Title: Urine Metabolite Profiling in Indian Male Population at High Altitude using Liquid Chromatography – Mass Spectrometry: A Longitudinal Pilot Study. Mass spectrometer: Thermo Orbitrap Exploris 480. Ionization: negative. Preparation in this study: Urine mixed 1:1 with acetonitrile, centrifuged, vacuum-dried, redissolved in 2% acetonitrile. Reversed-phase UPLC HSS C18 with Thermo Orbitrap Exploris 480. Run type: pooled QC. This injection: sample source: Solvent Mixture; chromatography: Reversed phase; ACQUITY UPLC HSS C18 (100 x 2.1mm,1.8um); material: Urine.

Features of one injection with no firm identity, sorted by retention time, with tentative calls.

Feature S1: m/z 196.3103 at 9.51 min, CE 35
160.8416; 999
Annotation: Likely inorganic or metal-containing ion. (p = 0.80)

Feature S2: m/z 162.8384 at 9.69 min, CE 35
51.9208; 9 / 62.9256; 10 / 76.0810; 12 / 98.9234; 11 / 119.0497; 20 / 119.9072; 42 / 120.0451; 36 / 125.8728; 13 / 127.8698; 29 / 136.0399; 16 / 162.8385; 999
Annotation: Likely inorganic or metal-containing ion. A better scan would help confirm this. (p = 0.78)

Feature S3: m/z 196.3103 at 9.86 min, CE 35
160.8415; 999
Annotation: Likely inorganic or metal-containing ion. (p = 0.80)

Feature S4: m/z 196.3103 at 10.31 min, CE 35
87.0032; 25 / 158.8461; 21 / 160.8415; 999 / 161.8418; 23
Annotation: Likely inorganic or metal-containing ion. (p = 0.80)

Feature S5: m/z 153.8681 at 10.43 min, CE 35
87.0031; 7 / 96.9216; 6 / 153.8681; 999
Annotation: Likely inorganic or metal-containing ion. A better scan would help confirm this. (p = 0.78)

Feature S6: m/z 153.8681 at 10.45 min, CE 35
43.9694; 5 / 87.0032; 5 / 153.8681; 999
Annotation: Likely inorganic or metal-containing ion. A better scan would help confirm this. (p = 0.78)

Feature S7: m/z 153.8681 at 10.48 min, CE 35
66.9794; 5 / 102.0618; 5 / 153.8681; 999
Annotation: Likely inorganic or metal-containing ion. A better scan would help confirm this. (p = 0.78)

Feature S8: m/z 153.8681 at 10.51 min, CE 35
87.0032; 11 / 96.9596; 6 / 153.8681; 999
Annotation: Likely inorganic or metal-containing ion. A better scan would help confirm this. (p = 0.78)

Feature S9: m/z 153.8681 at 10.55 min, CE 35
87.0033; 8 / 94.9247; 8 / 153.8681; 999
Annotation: Likely inorganic or metal-containing ion. A better scan would help confirm this. (p = 0.78)

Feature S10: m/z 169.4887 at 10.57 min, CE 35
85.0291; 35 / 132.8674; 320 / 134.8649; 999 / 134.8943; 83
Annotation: Likely inorganic or metal-containing ion. (p = 0.80)

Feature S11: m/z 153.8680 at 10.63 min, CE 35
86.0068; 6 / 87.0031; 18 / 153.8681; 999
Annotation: Likely inorganic or metal-containing ion. A better scan would help confirm this. (p = 0.78)

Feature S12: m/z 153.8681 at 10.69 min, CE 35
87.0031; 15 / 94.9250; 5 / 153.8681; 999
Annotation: Likely inorganic or metal-containing ion. A better scan would help confirm this. (p = 0.78)

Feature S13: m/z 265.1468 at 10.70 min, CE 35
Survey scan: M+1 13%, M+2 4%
96.9598; 468 "HO4S- (C12H24 lost)" / 226.3874; 32 / 265.1469; 999 "C12H25O4S- precursor"
Annotation: Tentatively Dodecyl sulfate, CCCCCCCCCCCCOS(=O)(=O)O or a related isomer (C12H26O4S, [M-H]-). Likely class: Organic sulfuric acids and derivatives. A better scan would help confirm this. (p = 0.62).
Possible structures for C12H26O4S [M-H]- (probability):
  Dodecyl sulfate, CCCCCCCCCCCCOS(=O)(=O)O: 62%
  not listed: 38%

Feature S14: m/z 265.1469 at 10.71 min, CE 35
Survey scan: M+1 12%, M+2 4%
96.9597; 334 "HO4S- (C12H24 lost)" / 226.3831; 15 / 265.1469; 999 "C12H25O4S- precursor"
Annotation: Tentatively Dodecyl sulfate, CCCCCCCCCCCCOS(=O)(=O)O or a related isomer (C12H26O4S, [M-H]-). A better scan would help confirm this. (p = 0.62).
Possible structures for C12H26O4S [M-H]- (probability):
  Dodecyl sulfate, CCCCCCCCCCCCOS(=O)(=O)O: 62%
  not listed: 38%

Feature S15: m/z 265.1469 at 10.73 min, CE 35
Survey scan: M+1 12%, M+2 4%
96.9597; 332 "HO4S- (C12H24 lost)" / 226.3859; 25 / 265.1469; 999 "C12H25O4S- precursor"
Annotation: Tentatively Dodecyl sulfate, CCCCCCCCCCCCOS(=O)(=O)O or a related isomer (C12H26O4S, [M-H]-). A better scan would help confirm this. (p = 0.62).
Possible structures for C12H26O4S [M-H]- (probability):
  Dodecyl sulfate, CCCCCCCCCCCCOS(=O)(=O)O: 62%
  not listed: 38%
